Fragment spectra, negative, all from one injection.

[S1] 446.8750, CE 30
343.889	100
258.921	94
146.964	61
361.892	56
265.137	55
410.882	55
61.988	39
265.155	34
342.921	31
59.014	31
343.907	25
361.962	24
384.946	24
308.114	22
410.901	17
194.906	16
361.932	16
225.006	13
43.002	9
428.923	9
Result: Neutral losses: HCl to 410.901. Small ions: 59.014 C2H3O2-. RT 10.2 min.

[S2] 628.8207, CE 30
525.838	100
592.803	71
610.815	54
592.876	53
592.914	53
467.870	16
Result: Neutral losses: H2O to 610.815, 2 H2O to 592.803. RT 10.3 min.

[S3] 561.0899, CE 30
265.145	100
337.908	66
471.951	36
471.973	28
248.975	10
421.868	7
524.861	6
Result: Likely inorganic or metal-containing ion. The spectrum may be mixed. RT 10.2 min.

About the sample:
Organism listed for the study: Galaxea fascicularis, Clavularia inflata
Instrument: ABI Sciex 6600 TripleTOF
Preparation in this study: Frozen holobiont ground, extracted with methanol/acetonitrile/water (2:2:1), dried, reconstituted in acetonitrile/water; HILIC (BEH Amide) LC-MS/MS on TripleTOF 6600, IDA, positive and negative modes.
This injection: time: 72 h; treatment: control (27 °C); material: whole coral holobiont; method: HILIC, negative mode; chromatography: HILIC; ACQUITY UPLC BEH Amide (100 x 2.1mm,1.7um)
Title: Lineage-Specific Thermal Tolerance Mechanisms in Stony and Soft Corals: Insights from Photophysiology and Metabolomics
